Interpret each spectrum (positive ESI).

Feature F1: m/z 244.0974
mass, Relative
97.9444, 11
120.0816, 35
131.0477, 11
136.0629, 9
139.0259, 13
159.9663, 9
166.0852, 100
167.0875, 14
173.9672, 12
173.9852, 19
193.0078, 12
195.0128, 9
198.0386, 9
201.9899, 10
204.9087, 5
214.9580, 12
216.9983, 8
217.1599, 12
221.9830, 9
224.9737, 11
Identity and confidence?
Small ions: 120.0816 C8H10N+. Tentative formulas, best first: C14H14NO3+ (31% of fragment height). RT = 0.9 min

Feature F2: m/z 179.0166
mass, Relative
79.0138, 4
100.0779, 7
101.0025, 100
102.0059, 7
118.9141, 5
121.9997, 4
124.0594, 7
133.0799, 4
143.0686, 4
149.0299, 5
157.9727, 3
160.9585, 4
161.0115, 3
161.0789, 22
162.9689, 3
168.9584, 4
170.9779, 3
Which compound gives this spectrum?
Best ion formula, uncertain: C4H12NaO2S2+. A better scan would help confirm this. Estimated probability 0.72. RT = 1.0 min.
Assigned peaks: 101.0025: C2H6NaOS+ loss of C2H6OS

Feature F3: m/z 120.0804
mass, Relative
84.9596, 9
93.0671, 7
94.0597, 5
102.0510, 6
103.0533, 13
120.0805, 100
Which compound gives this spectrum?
Composition C8H10N+; not identified further. RT = 1.0 min

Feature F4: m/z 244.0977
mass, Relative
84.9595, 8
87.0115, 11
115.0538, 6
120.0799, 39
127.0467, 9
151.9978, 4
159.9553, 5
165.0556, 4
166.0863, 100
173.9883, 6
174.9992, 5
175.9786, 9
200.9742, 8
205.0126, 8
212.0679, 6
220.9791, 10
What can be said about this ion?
Tentative formulas, best first: C14H14NO3+ (39% of fragment height). The first would be C14H13NO3 as [M+H]+. If C14H14NO3+: assigned ions: 120.0799 C8H10N+, 115.0538 C9H7+. RT = 1.1 min

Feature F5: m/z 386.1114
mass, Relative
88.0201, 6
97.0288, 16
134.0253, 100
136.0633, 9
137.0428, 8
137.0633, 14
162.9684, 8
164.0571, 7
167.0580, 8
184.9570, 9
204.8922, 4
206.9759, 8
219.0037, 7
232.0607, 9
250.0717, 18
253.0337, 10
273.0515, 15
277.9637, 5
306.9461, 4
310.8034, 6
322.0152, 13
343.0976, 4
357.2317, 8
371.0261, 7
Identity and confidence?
[M+H]+ of C14H19N5O6S, probably NC(CCSCC1OC(n2cnc3c(O)ncnc32)C(O)C1O)C(=O)O. Class: 5'-deoxyribonucleosides. Estimated probability 0.82. RT = 1.0 min.
Assigned peaks: 164.0571: C6H6N5O+; 162.9684: C4H3O5S+; 137.0633: C5H13O2S+; 97.0288: C5H5O2+; 88.0201: C3H6NS+
Chance of each structure for C14H19N5O6S [M+H]+: NC(CCSCC1OC(n2cnc3c(O)ncnc32)C(O)C1O)C(=O)O, p=0.82; none of these, p=0.18

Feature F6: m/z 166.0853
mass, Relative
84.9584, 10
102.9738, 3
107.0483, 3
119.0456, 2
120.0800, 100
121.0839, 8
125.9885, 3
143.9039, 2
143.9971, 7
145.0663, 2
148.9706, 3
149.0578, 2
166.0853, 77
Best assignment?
Ion C9H12NO2+, likely [M+H]+ of C9H11NO2; structure open. A better scan would help confirm this. Estimated probability 0.80. RT = 0.9 min.
Assigned peaks: 166.0853: C9H12NO2+ precursor; 120.0800: C8H10N+ loss of CH2O2
Chance of each structure: Phenylalanine, NC(Cc1ccccc1)C(=O)O as [M+H]+, p=0.24; Cinnamic acid, O=C(O)C=Cc1ccccc1 as [M+NH4]+, p=0.04; none of these, p=0.72

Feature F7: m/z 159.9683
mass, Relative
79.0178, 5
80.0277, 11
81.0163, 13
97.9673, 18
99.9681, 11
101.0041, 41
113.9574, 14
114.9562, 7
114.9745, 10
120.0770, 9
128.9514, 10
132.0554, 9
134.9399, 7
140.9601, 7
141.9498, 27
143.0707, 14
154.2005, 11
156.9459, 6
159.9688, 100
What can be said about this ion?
Best ion formula, uncertain: C4H2NO4S+. A better scan would help confirm this. RT = 1.1 min

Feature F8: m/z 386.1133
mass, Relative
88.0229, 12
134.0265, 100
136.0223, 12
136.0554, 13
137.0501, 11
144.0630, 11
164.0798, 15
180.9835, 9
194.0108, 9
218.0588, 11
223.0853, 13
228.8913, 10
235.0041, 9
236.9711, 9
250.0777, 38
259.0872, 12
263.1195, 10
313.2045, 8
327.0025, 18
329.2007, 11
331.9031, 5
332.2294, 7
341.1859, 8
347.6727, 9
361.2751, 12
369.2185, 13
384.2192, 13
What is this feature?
[M+H]+ of C14H19N5O6S, probably NC(CCSCC1OC(n2cnc3c(O)ncnc32)C(O)C1O)C(=O)O. Estimated probability 0.72. RT = 1.0 min.
Assigned peaks: 250.0777: C6H12N5O6+; 223.0853: C6H15N4O3S+; 218.0588: C7H12N3O3S+; 194.0108: C5H8NO5S+; 134.0265: C4H8NO2S+
Chance of each structure for C14H19N5O6S [M+H]+: NC(CCSCC1OC(n2cnc3c(O)ncnc32)C(O)C1O)C(=O)O, p=0.72; none of these, p=0.28

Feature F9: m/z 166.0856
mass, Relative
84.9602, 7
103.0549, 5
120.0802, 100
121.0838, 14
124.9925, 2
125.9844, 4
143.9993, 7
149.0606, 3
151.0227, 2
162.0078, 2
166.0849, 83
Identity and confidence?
Best ion formula, uncertain: C9H12NO2+. A better scan would help confirm this. Estimated probability 0.85. RT = 0.9 min.
Assigned peaks: 166.0849: C9H12NO2+ precursor; 120.0802: C8H10N+ loss of CH2O2; 103.0549: C8H7+ loss of CH5NO2
Chance of each structure: Cinnamic acid, O=C(O)C=Cc1ccccc1 as [M+NH4]+, p=0.21; Phenylalanine, NC(Cc1ccccc1)C(=O)O as [M+H]+, p=0.05; none of these, p=0.74

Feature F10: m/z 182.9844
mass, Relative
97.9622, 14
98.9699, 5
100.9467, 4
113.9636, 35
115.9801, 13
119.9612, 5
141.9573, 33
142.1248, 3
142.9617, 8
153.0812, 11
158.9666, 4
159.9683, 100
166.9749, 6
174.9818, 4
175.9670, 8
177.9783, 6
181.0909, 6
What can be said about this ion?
Reads as inorganic or metal-containing ion. Estimated probability 0.80. RT = 1.1 min

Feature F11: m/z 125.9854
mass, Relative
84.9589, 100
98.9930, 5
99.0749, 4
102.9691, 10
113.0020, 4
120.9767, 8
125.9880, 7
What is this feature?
Probably not a sample metabolite as such: calcium adduct ion, CaC3H4NO2+. Estimated probability 0.89. RT = 1.2 min

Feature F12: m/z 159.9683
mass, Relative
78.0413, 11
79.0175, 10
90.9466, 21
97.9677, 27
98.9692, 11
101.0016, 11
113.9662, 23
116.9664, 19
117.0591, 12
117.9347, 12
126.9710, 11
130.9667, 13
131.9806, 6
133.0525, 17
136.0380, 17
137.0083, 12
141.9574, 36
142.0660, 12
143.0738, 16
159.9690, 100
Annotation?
Best ion formula, uncertain: C4H2NO4S+. A better scan would help confirm this. RT = 1.1 min

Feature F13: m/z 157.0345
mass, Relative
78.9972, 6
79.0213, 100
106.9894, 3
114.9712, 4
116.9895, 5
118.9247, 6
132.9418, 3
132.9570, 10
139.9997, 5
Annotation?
Composition C4H13O2S2+; not identified further. A better scan would help confirm this. Estimated probability 0.91. RT = 1.2 min.
Assigned peaks: 79.0213: C2H7OS+ loss of C2H6OS

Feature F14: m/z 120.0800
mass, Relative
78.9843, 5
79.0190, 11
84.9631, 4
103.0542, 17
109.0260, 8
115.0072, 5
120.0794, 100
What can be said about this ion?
Best ion formula, uncertain: C8H10N+. RT = 1.0 min

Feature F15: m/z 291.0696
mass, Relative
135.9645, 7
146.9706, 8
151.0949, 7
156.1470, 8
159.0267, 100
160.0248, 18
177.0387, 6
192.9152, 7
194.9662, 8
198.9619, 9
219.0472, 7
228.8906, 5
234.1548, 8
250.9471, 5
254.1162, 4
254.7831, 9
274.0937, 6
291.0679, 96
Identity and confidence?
[M+Na]+ of C10H12N4O5, probably Inosine, O=c1nc[nH]c2c1ncn2C1OC(CO)C(O)C1O. Another ion of the same compound would help confirm this. Estimated probability 0.85. RT = 1.0 min.
Assigned peaks: 291.0679: C10H12N4NaO5+ precursor; 219.0472: C7H8N4NaO3+ loss of C3H4O2; 177.0387: C5H6N4NaO2+; 160.0248: C5H6NO5+; 159.0267: C5H4N4NaO+

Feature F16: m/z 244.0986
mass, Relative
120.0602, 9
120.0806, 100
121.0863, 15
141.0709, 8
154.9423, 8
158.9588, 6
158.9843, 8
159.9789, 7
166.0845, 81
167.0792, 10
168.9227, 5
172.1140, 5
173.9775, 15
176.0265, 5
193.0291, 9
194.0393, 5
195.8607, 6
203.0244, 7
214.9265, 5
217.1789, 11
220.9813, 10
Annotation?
Small ions: 120.0806 C8H10N+. Tentative formulas, best first: C14H14NO3+ (33% of fragment height). RT = 1.1 min

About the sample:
Organism: Mus musculus
MS platform: maXis
Project: CalTech murine model autism study
MassIVE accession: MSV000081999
